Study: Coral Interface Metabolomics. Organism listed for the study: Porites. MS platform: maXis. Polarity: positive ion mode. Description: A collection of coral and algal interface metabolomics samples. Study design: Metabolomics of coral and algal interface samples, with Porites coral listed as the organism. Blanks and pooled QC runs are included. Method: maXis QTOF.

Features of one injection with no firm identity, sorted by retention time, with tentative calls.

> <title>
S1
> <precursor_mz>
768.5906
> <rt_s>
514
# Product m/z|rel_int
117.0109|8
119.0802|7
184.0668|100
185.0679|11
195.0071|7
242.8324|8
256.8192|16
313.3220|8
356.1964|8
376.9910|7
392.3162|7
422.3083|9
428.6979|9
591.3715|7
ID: Ion formula probably C44H83NO7P+. Much of the strong signal is not assigned to this ion.

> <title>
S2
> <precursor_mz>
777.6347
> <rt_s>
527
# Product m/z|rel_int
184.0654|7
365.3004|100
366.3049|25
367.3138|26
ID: Ion formula probably C51H85O5+. This scan alone may not settle the call. Much of the strong signal is not assigned to this ion.

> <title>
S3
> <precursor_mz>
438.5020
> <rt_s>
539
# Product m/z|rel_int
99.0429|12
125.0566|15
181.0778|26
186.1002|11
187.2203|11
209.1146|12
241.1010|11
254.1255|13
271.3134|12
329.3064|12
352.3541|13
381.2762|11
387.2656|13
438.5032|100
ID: Ion formula probably C30H64N+. This scan alone may not settle the call. Much of the strong signal is not assigned to this ion.

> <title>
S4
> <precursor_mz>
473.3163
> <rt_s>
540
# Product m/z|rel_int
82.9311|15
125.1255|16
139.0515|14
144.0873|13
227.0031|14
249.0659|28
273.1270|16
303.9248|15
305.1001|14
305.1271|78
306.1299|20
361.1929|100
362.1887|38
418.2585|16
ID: Ion formula probably C31H41N2O2+. This scan alone may not settle the call.

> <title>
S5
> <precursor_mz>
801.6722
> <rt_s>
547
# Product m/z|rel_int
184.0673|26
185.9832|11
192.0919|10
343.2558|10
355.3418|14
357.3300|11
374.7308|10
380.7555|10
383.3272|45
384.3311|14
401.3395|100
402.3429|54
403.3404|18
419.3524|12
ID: Ion formula probably C54H89O4+. This scan alone may not settle the call. Much of the strong signal is not assigned to this ion.

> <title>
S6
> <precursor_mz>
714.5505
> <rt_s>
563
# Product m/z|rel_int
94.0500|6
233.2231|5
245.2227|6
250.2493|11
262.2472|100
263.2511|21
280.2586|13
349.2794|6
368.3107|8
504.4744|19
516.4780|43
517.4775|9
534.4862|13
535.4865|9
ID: Ion formula probably C40H76NO9+. This scan alone may not settle the call. Much of the strong signal is not assigned to this ion.

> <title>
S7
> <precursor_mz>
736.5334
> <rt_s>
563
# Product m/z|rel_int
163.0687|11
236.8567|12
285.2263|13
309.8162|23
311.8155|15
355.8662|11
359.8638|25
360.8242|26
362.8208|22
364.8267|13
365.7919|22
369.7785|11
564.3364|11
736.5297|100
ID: Ion formula probably C40H75NNaO9+. This ion alone may not settle the call. Much of the strong signal is not assigned to this ion.

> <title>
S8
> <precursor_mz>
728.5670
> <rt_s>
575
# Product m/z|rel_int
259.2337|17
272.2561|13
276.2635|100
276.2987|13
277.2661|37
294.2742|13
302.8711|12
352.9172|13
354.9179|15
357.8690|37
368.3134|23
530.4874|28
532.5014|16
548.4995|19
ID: Ion formula probably C41H78NO9+. Much of the strong signal is not assigned to this ion.

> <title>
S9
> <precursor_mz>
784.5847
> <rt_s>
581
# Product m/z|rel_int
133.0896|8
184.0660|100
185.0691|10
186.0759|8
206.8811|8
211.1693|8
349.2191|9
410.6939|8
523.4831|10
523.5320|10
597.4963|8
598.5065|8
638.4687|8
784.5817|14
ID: Ion formula probably C44H83NO8P+.

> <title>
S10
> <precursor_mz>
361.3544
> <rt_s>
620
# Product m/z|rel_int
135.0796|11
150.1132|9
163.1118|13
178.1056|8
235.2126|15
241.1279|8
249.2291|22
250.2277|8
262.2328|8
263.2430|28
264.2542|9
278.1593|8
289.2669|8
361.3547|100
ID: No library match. No formula scored well. By mass alone: 150.1132 C6H16NO3+.

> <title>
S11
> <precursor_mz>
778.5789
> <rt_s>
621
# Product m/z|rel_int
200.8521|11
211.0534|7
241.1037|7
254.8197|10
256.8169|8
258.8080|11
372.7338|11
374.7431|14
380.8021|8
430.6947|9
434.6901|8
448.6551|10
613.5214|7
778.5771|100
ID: Ion formula probably C43H81NNaO9+. This ion alone may not settle the call.

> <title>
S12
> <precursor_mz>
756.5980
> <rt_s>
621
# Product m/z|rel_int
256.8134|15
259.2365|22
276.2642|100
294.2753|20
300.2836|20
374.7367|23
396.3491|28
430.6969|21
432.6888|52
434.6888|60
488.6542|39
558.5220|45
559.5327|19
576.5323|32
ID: C43H82NO9+; most likely C43H81NO9 as [M+H]+. No structure assigned. Much of the strong signal is not assigned to this ion.

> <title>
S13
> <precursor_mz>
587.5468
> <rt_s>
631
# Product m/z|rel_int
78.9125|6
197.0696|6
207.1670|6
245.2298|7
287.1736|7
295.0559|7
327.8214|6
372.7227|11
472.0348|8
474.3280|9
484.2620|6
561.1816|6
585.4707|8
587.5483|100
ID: Ion formula probably C36H72N2NaO2+. This ion alone may not settle the call.

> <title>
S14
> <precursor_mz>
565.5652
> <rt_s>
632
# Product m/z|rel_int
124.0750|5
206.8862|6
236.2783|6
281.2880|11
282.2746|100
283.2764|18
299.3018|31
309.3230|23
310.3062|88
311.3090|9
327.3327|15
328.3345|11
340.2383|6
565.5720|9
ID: Ion formula probably C36H73N2O2+. This scan alone may not settle the call. Much of the strong signal is not assigned to this ion.

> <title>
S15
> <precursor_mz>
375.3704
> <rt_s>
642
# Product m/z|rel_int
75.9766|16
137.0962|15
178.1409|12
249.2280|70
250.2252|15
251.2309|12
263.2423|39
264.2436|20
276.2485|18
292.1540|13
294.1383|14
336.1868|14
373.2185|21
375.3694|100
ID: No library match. No formula scored well. By mass alone: 137.0962 C9H13O+.

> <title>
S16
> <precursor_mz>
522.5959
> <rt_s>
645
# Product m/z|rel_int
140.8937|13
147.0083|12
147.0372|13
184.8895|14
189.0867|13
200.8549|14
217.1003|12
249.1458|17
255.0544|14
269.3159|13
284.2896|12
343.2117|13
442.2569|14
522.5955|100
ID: Ion formula probably C36H76N+. Much of the strong signal is not assigned to this ion.

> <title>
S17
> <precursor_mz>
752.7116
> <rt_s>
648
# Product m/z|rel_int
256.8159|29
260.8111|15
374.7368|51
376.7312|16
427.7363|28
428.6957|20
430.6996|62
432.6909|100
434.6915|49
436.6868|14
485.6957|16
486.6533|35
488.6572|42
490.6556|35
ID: Ion formula probably C47H94NO5+. Much of the strong signal is not assigned to this ion.

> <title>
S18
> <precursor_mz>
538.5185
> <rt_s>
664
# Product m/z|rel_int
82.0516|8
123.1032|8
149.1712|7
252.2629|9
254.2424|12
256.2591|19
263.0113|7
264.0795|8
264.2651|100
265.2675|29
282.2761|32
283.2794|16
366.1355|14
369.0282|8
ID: Ion formula C34H68NO3+; adduct and structure open. Much of the strong signal is not assigned to this ion.

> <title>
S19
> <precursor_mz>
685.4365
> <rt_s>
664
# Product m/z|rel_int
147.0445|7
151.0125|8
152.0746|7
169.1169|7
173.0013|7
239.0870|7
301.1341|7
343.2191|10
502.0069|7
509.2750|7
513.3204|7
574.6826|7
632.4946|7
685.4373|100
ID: Ion formula C42H63NaO4P+; adduct and structure open. This ion alone may not settle the call.

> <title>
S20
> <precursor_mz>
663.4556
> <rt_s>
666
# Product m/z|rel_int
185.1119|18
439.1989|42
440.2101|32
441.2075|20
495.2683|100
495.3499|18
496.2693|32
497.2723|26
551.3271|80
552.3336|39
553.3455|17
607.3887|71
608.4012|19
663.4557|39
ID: Tentatively Tris(2,4-di-tert-butylphenyl)phosphate, CC(C)(C)c1ccc(OP(=O)(Oc2ccc(C(C)(C)C)cc2C(C)(C)C)Oc2ccc(C(C)(C)C)cc2C(C)(C)C)c(C(C)(C)C)c1 or a related isomer (C42H63O4P, [M+H]+).

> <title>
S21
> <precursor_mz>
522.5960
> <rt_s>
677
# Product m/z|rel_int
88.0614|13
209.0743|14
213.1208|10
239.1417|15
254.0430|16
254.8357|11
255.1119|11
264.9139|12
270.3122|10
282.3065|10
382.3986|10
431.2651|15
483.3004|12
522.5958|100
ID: Ion formula probably C36H76N+. This scan alone may not settle the call. Much of the strong signal is not assigned to this ion.

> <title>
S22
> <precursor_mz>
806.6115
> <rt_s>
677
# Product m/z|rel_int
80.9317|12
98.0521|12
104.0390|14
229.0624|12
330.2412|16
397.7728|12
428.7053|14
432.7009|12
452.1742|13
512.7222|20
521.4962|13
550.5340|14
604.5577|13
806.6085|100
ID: Ion formula probably C45H85NNaO9+. This ion alone may not settle the call.

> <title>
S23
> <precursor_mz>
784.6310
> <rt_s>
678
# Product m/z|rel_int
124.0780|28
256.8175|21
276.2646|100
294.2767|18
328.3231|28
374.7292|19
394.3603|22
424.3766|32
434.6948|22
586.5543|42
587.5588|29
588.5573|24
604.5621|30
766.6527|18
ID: Ion formula probably C45H86NO9+. Much of the strong signal is not assigned to this ion.

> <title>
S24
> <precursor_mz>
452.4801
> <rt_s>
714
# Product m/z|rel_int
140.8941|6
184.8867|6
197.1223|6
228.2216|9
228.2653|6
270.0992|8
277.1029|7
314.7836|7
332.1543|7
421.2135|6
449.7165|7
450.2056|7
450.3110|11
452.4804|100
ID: Ion formula probably C30H62NO+. This scan alone may not settle the call.

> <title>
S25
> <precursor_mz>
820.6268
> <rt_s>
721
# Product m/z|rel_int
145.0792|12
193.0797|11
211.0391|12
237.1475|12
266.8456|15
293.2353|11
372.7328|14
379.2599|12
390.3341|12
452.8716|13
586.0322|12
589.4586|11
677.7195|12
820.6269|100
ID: Ion formula probably C46H87NNaO9+. This ion alone may not settle the call.

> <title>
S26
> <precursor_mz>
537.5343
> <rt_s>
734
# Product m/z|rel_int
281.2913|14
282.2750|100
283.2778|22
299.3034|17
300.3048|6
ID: Ion formula probably C34H69N2O2+. This scan alone may not settle the call. Much of the strong signal is not assigned to this ion.

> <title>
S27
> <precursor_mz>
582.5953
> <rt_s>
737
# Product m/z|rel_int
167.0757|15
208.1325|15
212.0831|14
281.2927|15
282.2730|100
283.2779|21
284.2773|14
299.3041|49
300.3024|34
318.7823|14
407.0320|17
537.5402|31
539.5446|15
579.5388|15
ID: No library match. No formula scored well. Mass differences fit C2H7N to 537.5402.
